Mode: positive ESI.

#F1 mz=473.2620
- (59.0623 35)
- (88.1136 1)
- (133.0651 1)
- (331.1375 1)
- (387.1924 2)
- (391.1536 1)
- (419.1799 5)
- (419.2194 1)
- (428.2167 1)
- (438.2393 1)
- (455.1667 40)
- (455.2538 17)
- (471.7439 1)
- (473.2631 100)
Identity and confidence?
Tentative composition C22H43NaO7P+. Another ion of the same compound would help confirm this. Elutes at 1.0 min.

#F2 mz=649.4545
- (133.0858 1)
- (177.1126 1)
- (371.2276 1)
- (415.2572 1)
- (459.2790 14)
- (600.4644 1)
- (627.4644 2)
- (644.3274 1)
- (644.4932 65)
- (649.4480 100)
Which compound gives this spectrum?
Tentative composition C32H66NaO11+. Another ion of the same compound would help confirm this. Elutes at 1.6 min.

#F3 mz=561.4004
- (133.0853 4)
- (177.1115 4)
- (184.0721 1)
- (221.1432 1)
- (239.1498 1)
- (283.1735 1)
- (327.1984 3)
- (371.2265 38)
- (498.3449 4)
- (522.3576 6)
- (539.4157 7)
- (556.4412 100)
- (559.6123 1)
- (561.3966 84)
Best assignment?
Tentative composition C28H58NaO9+. Elutes at 1.6 min.

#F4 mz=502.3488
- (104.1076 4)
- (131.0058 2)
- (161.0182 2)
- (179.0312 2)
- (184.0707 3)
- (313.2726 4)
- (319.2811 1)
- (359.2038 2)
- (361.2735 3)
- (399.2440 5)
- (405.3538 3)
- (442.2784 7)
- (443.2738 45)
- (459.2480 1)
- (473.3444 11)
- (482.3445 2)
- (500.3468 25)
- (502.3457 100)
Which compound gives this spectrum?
Losses from the precursor: C3H9N to 443.2738. Small ions: 104.1076 C5H14NO+. No formula scored well. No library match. Elutes at 1.7 min.

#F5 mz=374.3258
- (121.0991 17)
- (123.1141 8)
- (135.1177 12) [C10H15+]
- (149.1317 7) [C11H17+]
- (151.1456 4)
- (163.1474 4) [C12H19+]
- (177.1621 4)
- (191.1771 4)
- (247.2414 22) [C18H31+]
- (265.2520 80) [C18H33O+]
- (283.2666 5)
- (292.9899 6)
- (314.9850 4)
- (339.2878 85) [C21H39O3+ loss of H2O + NH3]
- (357.2014 5)
- (357.2307 4)
- (357.2985 100) [C21H41O4+ loss of NH3]
- (374.3216 16) [C21H44NO4+ precursor]
What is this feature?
Likely the lipid MG 18:1 (C21H40O4, [M+NH4]+). (p = 0.89). Elutes at 3.0 min.

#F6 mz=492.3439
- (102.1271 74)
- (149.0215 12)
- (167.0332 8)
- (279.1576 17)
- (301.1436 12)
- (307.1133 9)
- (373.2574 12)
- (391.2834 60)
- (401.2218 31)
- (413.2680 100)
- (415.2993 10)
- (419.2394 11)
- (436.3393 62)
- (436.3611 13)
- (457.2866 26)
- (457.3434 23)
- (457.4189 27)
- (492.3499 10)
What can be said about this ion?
Small ions: 102.1271 C6H16N+. Formula candidates: C27H46N3O5+ (55% of fragment height). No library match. Elutes at 3.8 min.

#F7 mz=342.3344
- (57.0752 5)
- (149.1319 6) [C11H17+]
- (157.1191 6)
- (163.1450 9)
- (171.1363 7)
- (185.1496 9)
- (199.1662 5)
- (227.2016 5) [C14H27O2+]
- (241.2180 6)
- (255.2376 6)
- (282.1822 7)
- (289.2911 6)
- (301.2092 5)
- (307.2984 17) [C21H39O+ loss of H2O + NH3]
- (324.2281 9)
- (324.3253 100) [C21H42NO+ loss of H2O]
- (325.3085 48) [C21H41O2+ loss of NH3]
- (342.3338 35) [C21H44NO2+ precursor]
Identity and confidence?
Tentative composition C21H44NO2+. (p = 0.53). Elutes at 4.1 min.

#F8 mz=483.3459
- (133.0627 3) [C7H10NaO+]
- (149.0582 4) [C7H10NaO2+]
- (177.0913 9) [C11H13O2+]
- (178.0948 6)
- (191.1077 3) [C12H15O2+]
- (195.0630 7) [C8H12NaO4+]
- (284.1555 3)
- (360.3209 3)
- (383.3280 7)
- (383.4014 3)
- (425.3421 5) [C29H45O2+ loss of H3NaO2]
- (437.3380 7) [C28H46NaO2+ loss of CH2O2]
- (443.3505 32)
- (461.2693 5)
- (461.3600 28)
- (461.4093 4)
- (468.3191 6) [C28H45NaO4+•]
- (483.3431 100) [C29H48NaO4+ precursor]
Identity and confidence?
Tentative composition C29H48NaO4+. Another ion of the same compound would help confirm this. (p = 0.73). Elutes at 4.5 min.

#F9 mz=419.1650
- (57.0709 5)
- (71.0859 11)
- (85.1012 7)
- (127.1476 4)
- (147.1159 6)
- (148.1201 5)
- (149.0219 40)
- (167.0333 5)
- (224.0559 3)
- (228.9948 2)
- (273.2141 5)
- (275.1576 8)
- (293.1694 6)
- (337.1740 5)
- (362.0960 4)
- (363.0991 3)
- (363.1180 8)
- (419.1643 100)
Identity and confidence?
Small ions: 127.1476 C9H19+, 85.1012 C6H13+, 71.0859 C5H11+, 57.0709 C4H9+. No formula scored well. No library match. Elutes at 4.7 min.

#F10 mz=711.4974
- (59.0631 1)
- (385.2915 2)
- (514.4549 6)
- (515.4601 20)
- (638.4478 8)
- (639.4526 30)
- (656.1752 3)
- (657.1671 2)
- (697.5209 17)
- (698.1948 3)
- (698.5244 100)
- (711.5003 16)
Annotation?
Tentative composition C40H72O8P+. Another ion of the same compound would help confirm this. Some main peaks are unassigned, so the spectrum may be mixed. Elutes at 5.2 min.

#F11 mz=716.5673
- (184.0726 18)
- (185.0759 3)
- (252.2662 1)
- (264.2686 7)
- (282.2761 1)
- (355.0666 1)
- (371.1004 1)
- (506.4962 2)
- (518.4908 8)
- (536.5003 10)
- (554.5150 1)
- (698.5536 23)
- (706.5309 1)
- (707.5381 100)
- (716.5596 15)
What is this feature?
Composition C40H78NO9+; not identified further. A better scan would help confirm this. Some main peaks are unassigned, so the spectrum may be mixed. Elutes at 6.0 min.

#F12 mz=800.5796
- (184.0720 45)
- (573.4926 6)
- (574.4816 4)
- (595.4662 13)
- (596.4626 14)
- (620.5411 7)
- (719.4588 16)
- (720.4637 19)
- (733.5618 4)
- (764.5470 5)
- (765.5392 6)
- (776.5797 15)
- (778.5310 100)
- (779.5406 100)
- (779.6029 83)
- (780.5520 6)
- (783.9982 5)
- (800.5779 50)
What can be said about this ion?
Tentative composition C44H83NO9P+. Elutes at 6.1 min.

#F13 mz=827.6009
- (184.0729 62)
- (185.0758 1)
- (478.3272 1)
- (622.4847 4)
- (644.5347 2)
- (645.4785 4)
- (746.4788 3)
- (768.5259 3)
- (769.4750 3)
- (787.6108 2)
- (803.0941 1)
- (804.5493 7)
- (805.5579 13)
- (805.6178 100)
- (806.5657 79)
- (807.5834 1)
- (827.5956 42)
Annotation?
Tentative composition C47H85N2NaO6P+. Another ion of the same compound would help confirm this. Elutes at 6.1 min.

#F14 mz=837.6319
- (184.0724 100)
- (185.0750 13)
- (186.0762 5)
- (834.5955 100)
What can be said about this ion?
Tentatively the lipid PC 36:1;O2 (C44H86NO10P, [M+NH4]+). Elutes at 6.9 min.

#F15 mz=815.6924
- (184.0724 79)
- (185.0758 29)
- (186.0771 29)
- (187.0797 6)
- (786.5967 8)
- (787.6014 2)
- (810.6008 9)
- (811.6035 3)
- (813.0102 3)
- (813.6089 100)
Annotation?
Composition C47H96N2O6P+; not identified further. Elutes at 7.0 min.

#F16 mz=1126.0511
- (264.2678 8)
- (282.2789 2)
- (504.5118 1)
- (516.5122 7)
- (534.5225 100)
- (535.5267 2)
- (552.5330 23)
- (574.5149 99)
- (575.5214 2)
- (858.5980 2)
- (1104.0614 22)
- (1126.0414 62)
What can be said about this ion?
Tentative composition C70H138N2NaO6+. Some main peaks are unassigned, so the spectrum may be mixed. Elutes at 7.2 min.

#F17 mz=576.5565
- (89.0602 4)
- (133.0835 15)
- (151.1000 4)
- (165.1040 5)
- (177.1116 3)
- (195.1220 36) [C8H19O5+]
- (576.5555 100) [C34H74NO5+ precursor]
What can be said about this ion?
Ion C34H74NO5+, likely [M+NH4]+ of C34H70O5; structure open. (p = 0.79). Elutes at 7.4 min.
Structure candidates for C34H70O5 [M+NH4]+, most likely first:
  CCCCCCCCCCCCCCCCCCCCCCCCCCOCCOCCOCCOCCO (in silico): 0.15
  CCCCCCCCCCCCCOCCOCCOCCOCCOCCCCCCCCCCCCC: 0.05
  something else: 0.80

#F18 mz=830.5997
- (184.0722 5) [C5H15NO4P+]
- (335.3328 1)
- (385.2728 39)
- (420.3231 15)
- (446.3387 6)
- (508.2771 3)
- (621.4823 2)
- (663.5709 8)
- (689.5827 4)
- (762.5944 2)
- (772.6187 2)
- (787.5474 1)
- (799.6665 4)
- (802.6255 11)
- (804.5874 100) [C47H83NO7P+ loss of C2H2]
- (804.6967 1)
- (825.6394 1)
- (830.5980 53) [C49H85NO7P+ precursor]
Which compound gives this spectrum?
Tentative composition C49H85NO7P+. Elutes at 7.8 min.

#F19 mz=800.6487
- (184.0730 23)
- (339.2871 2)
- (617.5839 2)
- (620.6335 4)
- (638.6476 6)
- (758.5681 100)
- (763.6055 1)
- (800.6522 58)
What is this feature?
Tentative composition C46H91NO7P+. Some main peaks are unassigned, so the spectrum may be mixed. Elutes at 8.3 min.

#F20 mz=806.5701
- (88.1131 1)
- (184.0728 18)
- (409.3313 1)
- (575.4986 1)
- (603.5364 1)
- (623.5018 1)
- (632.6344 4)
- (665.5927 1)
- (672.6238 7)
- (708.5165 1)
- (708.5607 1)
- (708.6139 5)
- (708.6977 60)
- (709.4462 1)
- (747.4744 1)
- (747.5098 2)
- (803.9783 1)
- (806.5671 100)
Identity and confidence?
Tentative composition C46H81NO8P+. Elutes at 8.9 min.

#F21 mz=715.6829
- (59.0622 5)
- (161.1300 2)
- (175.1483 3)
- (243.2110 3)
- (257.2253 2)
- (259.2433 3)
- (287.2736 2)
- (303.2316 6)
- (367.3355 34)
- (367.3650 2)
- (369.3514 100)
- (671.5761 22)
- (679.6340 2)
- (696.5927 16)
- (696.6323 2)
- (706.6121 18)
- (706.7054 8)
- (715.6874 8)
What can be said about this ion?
Formula candidates: C44H91O6+ (54% of fragment height). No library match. Elutes at 9.3 min.

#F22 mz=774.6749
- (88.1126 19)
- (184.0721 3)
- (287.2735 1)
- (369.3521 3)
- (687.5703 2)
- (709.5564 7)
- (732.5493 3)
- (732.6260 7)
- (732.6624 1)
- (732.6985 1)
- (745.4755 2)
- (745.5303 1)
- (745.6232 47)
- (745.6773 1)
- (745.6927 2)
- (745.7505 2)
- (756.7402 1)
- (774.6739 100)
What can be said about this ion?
Losses from the precursor: C3H6 to 732.6260. Small ions: 88.1126 C5H14N+. No formula scored well. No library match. Elutes at 9.5 min.

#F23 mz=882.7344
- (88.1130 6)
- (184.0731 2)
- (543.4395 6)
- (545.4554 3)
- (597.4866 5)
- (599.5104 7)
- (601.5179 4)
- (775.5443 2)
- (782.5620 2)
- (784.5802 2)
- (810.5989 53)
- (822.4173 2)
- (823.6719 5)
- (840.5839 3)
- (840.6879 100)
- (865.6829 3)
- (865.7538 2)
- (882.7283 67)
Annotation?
Losses from the precursor: C3H6 to 840.6879. Small ions: 88.1130 C5H14N+. No formula scored well. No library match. Elutes at 9.6 min.

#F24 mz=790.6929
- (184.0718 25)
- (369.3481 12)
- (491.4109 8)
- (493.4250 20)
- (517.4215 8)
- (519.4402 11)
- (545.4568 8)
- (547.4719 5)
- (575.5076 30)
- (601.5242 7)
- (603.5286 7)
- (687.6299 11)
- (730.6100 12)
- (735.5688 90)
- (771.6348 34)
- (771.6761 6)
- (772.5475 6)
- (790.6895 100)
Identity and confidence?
Composition C49H92NO6+; not identified further. Elutes at 9.7 min.

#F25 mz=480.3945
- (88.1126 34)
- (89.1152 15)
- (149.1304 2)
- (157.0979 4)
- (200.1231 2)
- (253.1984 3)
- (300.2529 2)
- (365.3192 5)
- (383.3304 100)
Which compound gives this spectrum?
Small ions: 88.1126 C5H14N+. Formula candidates: C31H50N3O+ (60% of fragment height). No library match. Elutes at 9.8 min.

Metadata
Organism or sample type: Mus musculus
Sample metadata: treatment: maternal control diet plus BPA; time: 10 months; material: plasma
Dataset: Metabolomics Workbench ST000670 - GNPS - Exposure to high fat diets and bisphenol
